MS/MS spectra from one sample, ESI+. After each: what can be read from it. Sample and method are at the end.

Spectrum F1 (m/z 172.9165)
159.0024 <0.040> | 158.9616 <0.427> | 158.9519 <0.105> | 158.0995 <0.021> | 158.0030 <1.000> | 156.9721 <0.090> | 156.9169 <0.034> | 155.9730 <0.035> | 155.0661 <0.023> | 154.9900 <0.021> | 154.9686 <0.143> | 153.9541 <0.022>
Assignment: Reads as inorganic or metal-containing ion. (p = 0.80). RT = 1.6 min

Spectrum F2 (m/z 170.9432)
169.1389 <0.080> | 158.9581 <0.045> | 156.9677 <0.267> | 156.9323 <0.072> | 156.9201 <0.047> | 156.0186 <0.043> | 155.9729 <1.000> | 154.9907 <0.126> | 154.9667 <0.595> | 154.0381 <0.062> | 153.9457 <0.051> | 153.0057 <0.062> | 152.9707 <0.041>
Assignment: Reads as inorganic or metal-containing ion. (p = 0.80). RT = 0.2 min

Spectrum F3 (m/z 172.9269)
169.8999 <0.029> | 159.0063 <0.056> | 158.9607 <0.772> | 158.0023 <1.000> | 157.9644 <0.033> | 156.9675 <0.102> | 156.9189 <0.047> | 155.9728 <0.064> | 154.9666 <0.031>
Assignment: Reads as inorganic or metal-containing ion. (p = 0.80). RT = 0.1 min

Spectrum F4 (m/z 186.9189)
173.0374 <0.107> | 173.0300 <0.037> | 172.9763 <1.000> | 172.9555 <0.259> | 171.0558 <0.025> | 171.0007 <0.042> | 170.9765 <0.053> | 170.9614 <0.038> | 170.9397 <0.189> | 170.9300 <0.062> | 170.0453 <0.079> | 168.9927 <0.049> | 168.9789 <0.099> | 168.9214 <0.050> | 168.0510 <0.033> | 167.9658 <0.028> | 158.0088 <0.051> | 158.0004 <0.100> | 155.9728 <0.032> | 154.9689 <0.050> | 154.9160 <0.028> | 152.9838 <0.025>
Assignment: Reads as inorganic or metal-containing ion. (p = 0.80). RT = 1.2 min

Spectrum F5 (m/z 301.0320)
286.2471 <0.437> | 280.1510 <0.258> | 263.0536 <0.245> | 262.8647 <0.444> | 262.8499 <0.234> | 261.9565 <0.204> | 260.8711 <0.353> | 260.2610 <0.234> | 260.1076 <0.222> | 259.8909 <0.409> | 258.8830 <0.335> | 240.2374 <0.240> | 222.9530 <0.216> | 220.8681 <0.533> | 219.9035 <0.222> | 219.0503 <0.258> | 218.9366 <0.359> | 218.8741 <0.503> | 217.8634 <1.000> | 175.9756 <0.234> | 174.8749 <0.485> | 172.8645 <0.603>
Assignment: Reads as inorganic or metal-containing ion. (p = 0.65). RT = 6.0 min

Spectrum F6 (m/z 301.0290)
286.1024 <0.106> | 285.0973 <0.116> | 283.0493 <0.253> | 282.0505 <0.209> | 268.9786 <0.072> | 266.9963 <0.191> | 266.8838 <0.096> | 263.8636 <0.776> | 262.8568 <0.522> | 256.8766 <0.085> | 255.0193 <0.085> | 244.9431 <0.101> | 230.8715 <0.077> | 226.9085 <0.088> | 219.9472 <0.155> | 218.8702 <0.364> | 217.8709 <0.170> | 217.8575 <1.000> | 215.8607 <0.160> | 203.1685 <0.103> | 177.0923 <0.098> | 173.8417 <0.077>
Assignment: Reads as inorganic or metal-containing ion. (p = 0.65). RT = 1.5 min

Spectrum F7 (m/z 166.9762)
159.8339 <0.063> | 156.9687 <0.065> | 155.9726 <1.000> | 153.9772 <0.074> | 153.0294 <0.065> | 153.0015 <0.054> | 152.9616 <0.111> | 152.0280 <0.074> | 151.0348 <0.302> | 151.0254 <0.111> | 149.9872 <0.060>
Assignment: Reads as inorganic or metal-containing ion. A better scan would help confirm this. (p = 0.76). RT = 0.7 min

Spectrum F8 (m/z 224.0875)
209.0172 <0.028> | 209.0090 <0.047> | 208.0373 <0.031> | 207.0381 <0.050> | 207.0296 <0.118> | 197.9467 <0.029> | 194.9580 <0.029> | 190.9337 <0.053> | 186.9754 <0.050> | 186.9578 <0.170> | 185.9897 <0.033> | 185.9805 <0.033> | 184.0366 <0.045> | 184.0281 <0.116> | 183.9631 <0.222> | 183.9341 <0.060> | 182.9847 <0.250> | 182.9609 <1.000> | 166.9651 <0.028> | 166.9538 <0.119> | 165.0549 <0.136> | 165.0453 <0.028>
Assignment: Reads as inorganic or metal-containing ion. (p = 0.80). RT = 1.3 min

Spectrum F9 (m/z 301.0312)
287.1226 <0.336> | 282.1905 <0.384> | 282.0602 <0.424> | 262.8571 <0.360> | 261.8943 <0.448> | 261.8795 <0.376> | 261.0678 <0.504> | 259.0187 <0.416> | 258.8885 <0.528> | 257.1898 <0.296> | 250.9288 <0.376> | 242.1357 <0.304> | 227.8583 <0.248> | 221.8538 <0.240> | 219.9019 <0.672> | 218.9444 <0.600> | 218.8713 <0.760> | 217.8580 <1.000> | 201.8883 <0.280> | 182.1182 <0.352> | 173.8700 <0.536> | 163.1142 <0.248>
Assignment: Reads as inorganic or metal-containing ion. (p = 0.65). RT = 4.4 min

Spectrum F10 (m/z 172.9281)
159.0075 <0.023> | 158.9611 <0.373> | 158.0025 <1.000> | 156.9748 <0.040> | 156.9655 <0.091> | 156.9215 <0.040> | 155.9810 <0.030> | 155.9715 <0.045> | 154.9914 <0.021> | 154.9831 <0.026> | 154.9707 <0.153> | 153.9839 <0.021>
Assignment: Reads as inorganic or metal-containing ion. (p = 0.80). RT = 1.6 min

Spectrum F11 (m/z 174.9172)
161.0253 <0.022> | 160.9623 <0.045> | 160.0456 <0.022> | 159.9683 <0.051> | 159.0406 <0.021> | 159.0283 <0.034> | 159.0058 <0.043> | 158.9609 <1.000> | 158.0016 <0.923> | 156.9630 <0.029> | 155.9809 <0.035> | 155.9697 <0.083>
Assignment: Reads as inorganic or metal-containing ion. A better scan would help confirm this. (p = 0.69). RT = 1.5 min

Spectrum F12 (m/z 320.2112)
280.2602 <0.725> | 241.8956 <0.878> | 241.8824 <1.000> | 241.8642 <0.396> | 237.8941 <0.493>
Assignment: Tentative composition C21H26N3+. RT = 7.3 min

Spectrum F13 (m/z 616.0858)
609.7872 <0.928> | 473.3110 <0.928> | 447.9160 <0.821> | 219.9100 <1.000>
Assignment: Reads as inorganic or metal-containing ion. (p = 0.65). RT = 11.0 min

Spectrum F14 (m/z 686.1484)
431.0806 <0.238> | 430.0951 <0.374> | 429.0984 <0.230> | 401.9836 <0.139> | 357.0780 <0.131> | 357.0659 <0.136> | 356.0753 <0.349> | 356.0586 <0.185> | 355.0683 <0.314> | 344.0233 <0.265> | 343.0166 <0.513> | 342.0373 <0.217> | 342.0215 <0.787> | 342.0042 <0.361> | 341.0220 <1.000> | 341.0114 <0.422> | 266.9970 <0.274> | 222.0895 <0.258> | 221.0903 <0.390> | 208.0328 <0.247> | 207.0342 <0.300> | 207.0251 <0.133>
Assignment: Reads as siloxane background ion. (p = 0.95). RT = 12.0 min

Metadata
This injection: method: UPLC-QTOF DDA MS/MS, 1 uL injection; run type: blank
Data set: Zostera 171106 CDWpeak 150-1200mz
